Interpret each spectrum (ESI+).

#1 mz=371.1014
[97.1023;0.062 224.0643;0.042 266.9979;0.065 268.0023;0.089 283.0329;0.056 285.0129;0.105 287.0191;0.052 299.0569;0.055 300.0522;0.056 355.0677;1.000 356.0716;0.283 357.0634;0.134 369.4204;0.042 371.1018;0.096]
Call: Reads as siloxane background ion. Eluted at 9.4 min.

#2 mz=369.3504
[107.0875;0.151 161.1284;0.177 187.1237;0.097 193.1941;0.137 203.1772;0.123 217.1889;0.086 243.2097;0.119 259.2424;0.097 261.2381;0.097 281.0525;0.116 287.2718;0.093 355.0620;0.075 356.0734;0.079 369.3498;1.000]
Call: Ion formula C27H45+; adduct and structure open. A better scan would help confirm this. Eluted at 9.5 min.

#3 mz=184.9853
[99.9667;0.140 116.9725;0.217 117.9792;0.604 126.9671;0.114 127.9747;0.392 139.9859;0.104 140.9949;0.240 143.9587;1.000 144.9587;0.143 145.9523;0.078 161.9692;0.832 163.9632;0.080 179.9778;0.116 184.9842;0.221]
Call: Reads as inorganic or metal-containing ion. Eluted at 10.0 min.

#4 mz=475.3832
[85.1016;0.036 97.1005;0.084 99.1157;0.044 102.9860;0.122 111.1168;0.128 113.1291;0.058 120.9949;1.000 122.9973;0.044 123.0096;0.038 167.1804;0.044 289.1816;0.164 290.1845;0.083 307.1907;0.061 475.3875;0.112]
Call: By mass alone: 111.1168 C8H15+, 97.1005 C7H13+. Formula: undetermined. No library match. Eluted at 9.4 min.

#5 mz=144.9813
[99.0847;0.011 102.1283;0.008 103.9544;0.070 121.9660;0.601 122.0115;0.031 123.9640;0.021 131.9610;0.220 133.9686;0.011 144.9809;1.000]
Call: Reads as inorganic or metal-containing ion. Eluted at 9.5 min.

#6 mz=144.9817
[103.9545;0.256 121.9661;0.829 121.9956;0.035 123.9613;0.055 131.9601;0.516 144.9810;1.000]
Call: Reads as iron adduct ion (FeC3H7NO2+). Eluted at 9.8 min.

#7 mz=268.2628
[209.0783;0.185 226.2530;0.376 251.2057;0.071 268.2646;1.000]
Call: Ion formula probably C17H34NO+. Eluted at 9.5 min.
Annotated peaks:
  226.2530 = C15H32N+
  268.2646 = C17H34NO+ precursor

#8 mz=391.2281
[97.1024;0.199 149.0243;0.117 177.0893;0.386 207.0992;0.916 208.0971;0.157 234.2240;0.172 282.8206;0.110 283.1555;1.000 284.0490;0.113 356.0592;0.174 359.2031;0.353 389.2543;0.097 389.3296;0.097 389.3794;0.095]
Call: Ion formula C15H31N6O6+; adduct and structure open. A better scan would help confirm this. Eluted at 9.5 min.
Annotated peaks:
  149.0243 = C8H5O3+
  207.0992 = C8H11N6O+
  208.0971 = C11H14NO3+
  359.2031 = C14H27N6O5+

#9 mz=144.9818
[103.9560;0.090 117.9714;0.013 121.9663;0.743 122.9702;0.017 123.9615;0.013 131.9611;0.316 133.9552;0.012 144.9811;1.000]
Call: Reads as inorganic or metal-containing ion. Eluted at 9.4 min.

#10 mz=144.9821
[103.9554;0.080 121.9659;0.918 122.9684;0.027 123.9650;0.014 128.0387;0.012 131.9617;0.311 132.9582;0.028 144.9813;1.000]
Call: Reads as iron adduct ion (FeC3H7NO2+). A better scan would help confirm this. Eluted at 9.5 min.

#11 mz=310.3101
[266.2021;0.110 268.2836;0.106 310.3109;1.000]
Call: Ion formula probably C20H40NO+. A better scan would help confirm this. Eluted at 9.6 min.

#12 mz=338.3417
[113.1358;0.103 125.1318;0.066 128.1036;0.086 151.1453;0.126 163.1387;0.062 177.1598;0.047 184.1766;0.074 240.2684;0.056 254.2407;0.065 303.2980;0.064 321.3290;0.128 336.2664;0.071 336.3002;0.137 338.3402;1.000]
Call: Ion formula probably C22H44NO+. A better scan would help confirm this. Eluted at 9.4 min.

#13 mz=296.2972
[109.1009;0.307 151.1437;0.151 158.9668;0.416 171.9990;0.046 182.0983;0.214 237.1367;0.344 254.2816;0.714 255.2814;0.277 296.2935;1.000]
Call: Ion formula probably C19H38NO+. A better scan would help confirm this. Some main peaks are unassigned, so the spectrum may be mixed. Eluted at 9.5 min.

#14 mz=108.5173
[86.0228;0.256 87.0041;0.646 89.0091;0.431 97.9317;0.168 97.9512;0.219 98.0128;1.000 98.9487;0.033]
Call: Reads as inorganic or metal-containing ion. A better scan would help confirm this. Eluted at 10.0 min.

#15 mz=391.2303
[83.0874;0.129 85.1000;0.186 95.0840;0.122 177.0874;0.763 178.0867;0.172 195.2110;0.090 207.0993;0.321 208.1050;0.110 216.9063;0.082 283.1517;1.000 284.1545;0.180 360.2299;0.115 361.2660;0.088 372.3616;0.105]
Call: [M+H]+ of C15H30N6O6, probably Hexa(methoxymethyl)melamine, COCN(COC)c1nc(N(COC)COC)nc(N(COC)COC)n1. Class: Organonitrogen compounds. Eluted at 9.6 min.
Annotated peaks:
  178.0867 = C10H12NO2+
  207.0993 = C8H11N6O+
  283.1517 = C13H21N3O4+•
Ranked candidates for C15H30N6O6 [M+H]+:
  Hexa(methoxymethyl)melamine, COCN(COC)c1nc(N(COC)COC)nc(N(COC)COC)n1, p=0.83
  none of these, p=0.17

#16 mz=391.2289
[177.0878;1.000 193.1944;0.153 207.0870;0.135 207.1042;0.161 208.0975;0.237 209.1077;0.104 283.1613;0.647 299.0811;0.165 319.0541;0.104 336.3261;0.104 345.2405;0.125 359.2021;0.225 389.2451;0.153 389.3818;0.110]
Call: [M+H]+ of C15H30N6O6, probably Hexa(methoxymethyl)melamine, COCN(COC)c1nc(N(COC)COC)nc(N(COC)COC)n1. Eluted at 9.5 min.
Annotated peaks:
  208.0975 = C11H14NO3+
  283.1613 = C9H23N4O6+
  359.2021 = C14H27N6O5+
Ranked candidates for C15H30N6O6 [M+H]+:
  Hexa(methoxymethyl)melamine, COCN(COC)c1nc(N(COC)COC)nc(N(COC)COC)n1, p=0.83
  none of these, p=0.17

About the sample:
Organism: Homo sapiens
Mass spectrometer: maXis
Dentition stage: Mixed
Clinical group: healthy, caries free
Extract: methanol-water (4:1)
Material: saliva
Method: C18 reverse phase, ESI positive, maXis
Data set: Children Saliva
